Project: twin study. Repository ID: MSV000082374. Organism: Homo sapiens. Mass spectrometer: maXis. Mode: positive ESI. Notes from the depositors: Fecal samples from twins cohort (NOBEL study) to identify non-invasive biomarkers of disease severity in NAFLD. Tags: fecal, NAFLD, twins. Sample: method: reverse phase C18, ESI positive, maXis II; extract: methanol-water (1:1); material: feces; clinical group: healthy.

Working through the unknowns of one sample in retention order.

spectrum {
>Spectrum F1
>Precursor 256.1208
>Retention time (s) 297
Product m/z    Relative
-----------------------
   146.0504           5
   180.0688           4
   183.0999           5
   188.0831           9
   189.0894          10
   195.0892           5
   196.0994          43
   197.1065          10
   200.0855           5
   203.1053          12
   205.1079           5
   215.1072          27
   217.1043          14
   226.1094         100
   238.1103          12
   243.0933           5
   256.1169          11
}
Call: Neutral losses: H2O to 238.1103, CH2O to 226.1094, C2H4O2 to 196.0994. Formula candidates: C12H19ClN3O+ 0.37; C11H19N3O2P+ 0.12; C9H22NO5S+ 0.09.

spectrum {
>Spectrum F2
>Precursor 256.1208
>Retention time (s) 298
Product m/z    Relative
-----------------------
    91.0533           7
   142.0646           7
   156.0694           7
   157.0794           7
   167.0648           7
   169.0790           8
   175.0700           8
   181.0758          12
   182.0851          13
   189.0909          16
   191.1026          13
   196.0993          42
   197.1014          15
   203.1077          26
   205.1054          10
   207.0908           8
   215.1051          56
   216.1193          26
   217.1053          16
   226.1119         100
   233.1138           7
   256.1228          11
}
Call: Neutral losses: C2H4O2 to 196.0993. By mass alone: 91.0533 C7H7+.

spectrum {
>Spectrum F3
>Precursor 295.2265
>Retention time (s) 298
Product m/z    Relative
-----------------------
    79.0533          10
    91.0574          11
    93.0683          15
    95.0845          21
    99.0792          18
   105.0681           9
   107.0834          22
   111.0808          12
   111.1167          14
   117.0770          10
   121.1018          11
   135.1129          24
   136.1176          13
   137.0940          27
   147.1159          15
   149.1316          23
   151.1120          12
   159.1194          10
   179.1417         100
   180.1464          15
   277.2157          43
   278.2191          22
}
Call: Tentatively the lipid FA 18:3;O (C18H30O3, [M+H]+). A better scan would help confirm this. (p = 0.53).
Peaks: m/z 277.2157 C18H29O2+ loss of H2O; m/z 179.1417 C12H19O+; m/z 149.1316 C11H17+; m/z 147.1159 C11H15+; m/z 111.1167 C8H15+; m/z 111.0808 C7H11O+; m/z 99.0792 C6H11O+; m/z 95.0845 C7H11+; m/z 79.0533 C6H7+

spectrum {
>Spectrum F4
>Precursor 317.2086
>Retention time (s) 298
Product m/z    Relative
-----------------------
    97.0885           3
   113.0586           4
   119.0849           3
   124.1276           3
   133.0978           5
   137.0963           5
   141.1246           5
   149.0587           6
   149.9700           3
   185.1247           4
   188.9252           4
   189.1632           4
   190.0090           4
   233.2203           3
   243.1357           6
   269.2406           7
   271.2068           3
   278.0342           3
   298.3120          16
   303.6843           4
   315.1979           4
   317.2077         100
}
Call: Composition C18H30NaO3+; not identified further. Another ion of the same compound would help confirm this.

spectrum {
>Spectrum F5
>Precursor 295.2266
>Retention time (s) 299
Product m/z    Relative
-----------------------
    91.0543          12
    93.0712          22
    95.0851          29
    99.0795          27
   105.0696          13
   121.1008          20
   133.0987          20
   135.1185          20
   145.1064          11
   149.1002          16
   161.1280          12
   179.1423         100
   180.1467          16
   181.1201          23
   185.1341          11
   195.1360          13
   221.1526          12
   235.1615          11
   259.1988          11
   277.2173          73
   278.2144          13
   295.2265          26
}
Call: Composition C18H31O3+; not identified further. A better scan would help confirm this.

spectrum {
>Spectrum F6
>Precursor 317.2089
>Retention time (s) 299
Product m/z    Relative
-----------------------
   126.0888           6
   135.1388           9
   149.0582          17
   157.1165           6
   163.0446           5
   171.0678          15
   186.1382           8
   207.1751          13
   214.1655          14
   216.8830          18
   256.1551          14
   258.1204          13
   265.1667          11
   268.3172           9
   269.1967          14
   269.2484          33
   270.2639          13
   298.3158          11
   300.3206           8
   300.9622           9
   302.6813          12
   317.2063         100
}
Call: Composition C18H30NaO3+; not identified further. Another ion of the same compound would help confirm this.

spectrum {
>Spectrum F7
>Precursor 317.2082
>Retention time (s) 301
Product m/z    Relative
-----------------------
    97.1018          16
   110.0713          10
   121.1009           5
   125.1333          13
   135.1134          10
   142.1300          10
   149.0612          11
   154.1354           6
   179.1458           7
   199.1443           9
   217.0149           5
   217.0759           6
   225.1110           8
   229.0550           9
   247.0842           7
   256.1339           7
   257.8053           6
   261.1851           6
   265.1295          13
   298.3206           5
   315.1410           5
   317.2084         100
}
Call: Composition C18H30NaO3+; not identified further. Another ion of the same compound would help confirm this.

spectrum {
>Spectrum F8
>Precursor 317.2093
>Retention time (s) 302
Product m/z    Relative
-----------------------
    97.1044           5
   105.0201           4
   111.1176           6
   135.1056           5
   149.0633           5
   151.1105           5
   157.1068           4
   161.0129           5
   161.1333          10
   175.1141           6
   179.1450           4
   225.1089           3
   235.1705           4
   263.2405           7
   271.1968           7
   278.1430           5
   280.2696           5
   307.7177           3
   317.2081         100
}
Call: Composition C18H30NaO3+; not identified further. Another ion of the same compound would help confirm this.

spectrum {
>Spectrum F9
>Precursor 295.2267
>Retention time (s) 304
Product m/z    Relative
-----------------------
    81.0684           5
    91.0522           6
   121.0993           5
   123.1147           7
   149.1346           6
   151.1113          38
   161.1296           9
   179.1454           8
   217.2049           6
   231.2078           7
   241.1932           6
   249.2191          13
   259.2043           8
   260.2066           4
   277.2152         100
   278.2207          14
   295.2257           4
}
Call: Tentatively the lipid FA 18:3;O (C18H30O3, [M+H]+). A better scan would help confirm this. (p = 0.52).
Peaks: m/z 295.2257 precursor; m/z 277.2152 C18H29O2+ loss of H2O; m/z 259.2043 C18H27O+ loss of 2 H2O; m/z 249.2191 C17H29O+ loss of CH2O2; m/z 241.1932 C18H25+ loss of 3 H2O; m/z 151.1113 C10H15O+

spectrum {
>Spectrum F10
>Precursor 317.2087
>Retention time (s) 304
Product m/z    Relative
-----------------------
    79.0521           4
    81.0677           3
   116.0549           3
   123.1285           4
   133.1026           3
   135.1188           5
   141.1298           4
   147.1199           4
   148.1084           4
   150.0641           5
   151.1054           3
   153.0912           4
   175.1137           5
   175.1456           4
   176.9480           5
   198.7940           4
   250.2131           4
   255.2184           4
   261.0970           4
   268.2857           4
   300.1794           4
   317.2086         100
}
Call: Composition C18H30NaO3+; not identified further. Another ion of the same compound would help confirm this.

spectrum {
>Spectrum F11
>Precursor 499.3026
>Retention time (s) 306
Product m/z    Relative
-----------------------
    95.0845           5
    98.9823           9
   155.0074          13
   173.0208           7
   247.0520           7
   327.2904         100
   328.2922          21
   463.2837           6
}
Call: Ion formula probably C23H48O9P+. A better scan would help confirm this.

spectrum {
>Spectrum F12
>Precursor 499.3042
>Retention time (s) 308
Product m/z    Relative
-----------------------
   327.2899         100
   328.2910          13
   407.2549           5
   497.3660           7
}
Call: Ion formula probably C23H48O9P+. A better scan would help confirm this.

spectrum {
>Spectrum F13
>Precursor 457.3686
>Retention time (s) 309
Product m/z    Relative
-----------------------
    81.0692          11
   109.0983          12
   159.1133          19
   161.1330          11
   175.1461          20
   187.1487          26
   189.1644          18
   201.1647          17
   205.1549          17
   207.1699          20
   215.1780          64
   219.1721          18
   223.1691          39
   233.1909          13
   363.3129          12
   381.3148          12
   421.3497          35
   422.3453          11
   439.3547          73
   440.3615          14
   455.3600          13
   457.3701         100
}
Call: Formula candidates: C30H49O3+ 0.73. Assuming C30H49O3+: fragment formulas: 439.3547 C30H47O2+, 381.3148 C27H41O+, 223.1691 C14H23O2+, 215.1780 C16H23+, 81.0692 C6H9+.

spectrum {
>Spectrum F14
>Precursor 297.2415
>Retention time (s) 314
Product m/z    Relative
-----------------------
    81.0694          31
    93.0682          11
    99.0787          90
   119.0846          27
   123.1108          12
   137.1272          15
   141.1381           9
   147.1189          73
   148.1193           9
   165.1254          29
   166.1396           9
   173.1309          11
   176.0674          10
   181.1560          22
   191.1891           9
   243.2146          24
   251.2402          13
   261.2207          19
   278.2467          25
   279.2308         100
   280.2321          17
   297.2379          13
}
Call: Composition C18H33O3+; not identified further. Much of the strong signal is not assigned to this ion.

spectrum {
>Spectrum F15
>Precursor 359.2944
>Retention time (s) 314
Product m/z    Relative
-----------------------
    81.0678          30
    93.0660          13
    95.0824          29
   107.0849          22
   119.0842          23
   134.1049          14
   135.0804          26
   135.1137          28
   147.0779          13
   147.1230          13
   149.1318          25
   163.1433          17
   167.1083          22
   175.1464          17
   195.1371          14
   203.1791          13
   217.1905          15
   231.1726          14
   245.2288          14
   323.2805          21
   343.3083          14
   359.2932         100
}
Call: Ion formula probably C24H39O2+. Much of the strong signal is not assigned to this ion.

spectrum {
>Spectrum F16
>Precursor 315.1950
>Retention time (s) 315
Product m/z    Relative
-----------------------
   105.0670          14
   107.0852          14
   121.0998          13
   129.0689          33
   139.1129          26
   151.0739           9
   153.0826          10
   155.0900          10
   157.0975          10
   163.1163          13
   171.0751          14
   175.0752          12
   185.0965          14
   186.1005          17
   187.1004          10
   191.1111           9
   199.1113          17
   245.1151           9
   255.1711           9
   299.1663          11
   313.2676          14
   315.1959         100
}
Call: Composition C20H27O3+; not identified further.

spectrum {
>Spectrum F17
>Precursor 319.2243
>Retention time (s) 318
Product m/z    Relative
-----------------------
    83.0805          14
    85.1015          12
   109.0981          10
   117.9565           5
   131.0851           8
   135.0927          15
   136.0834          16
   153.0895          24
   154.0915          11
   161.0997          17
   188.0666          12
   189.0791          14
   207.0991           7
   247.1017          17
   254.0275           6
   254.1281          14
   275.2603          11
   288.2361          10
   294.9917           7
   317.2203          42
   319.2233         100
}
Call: Composition C18H32NaO3+; not identified further. Another ion of the same compound would help confirm this.

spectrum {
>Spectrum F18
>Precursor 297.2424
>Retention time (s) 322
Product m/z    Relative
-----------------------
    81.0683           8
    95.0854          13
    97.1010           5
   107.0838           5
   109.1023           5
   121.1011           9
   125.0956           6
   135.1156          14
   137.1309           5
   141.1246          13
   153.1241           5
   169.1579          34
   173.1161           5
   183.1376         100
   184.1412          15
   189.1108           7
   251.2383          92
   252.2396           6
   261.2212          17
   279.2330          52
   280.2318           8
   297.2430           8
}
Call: C18H33O3+; most likely C18H32O3 as [M+H]+. No structure assigned. (p = 0.83).
Peaks: m/z 297.2430 precursor; m/z 261.2212 C18H29O+ loss of 2 H2O; m/z 183.1376 C11H19O2+; m/z 173.1161 C9H17O3+; m/z 169.1579 C11H21O+; m/z 137.1309 C10H17+; m/z 135.1156 C10H15+; m/z 125.0956 C8H13O+; m/z 121.1011 C9H13+; m/z 97.1010 C7H13+; m/z 95.0854 C7H11+

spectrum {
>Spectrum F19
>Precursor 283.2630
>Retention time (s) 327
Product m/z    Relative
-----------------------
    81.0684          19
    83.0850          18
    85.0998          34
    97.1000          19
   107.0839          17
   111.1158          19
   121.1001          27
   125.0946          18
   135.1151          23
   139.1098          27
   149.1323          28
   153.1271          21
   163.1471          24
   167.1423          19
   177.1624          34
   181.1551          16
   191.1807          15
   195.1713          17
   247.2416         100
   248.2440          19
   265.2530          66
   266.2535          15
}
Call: Tentatively the lipid FA 18:1 (C18H34O2, [M+H]+). A better scan would help confirm this. (p = 0.53).
Peaks: m/z 247.2416 C18H31+ loss of 2 H2O; m/z 167.1423 C11H19O+; m/z 153.1271 C10H17O+; m/z 149.1323 C11H17+; m/z 125.0946 C8H13O+; m/z 121.1001 C9H13+; m/z 111.1158 C8H15+; m/z 97.1000 C7H13+; m/z 85.0998 C6H13+; m/z 83.0850 C6H11+

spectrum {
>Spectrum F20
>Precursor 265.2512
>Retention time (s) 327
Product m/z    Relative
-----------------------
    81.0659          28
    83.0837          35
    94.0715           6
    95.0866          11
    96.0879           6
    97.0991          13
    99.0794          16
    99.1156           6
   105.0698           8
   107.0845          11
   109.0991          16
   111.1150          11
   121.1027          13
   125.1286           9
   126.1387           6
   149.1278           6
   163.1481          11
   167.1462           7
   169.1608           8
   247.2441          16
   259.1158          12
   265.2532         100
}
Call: By mass alone: 163.1481 C12H19+, 107.0845 C8H11+, 99.1156 C7H15+.

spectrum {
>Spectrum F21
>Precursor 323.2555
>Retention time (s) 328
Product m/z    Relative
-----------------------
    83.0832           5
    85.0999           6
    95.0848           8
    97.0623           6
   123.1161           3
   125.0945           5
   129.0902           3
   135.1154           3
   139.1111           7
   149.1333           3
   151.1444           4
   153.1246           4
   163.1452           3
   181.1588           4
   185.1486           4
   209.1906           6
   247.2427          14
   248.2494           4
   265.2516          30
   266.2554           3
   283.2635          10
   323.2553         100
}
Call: Ion formula probably C18H36NaO3+. (p = 0.85).
Peaks: m/z 323.2553 precursor; m/z 265.2516 C18H33O+ loss of H3NaO2; m/z 181.1588 C12H21O+; m/z 153.1246 C8H18NaO+; m/z 139.1111 C9H15O+; m/z 135.1154 C10H15+; m/z 129.0902 C7H13O2+; m/z 123.1161 C9H15+; m/z 97.0623 C4H10NaO+; m/z 95.0848 C7H11+; m/z 85.0999 C6H13+

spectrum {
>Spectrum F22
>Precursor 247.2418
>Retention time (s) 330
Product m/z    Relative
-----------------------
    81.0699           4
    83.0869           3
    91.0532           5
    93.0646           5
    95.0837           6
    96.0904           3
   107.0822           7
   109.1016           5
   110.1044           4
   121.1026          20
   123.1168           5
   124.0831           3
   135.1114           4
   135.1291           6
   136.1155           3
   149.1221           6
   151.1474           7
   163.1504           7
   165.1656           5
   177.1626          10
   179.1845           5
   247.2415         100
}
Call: Composition C18H31+; not identified further. A better scan would help confirm this.
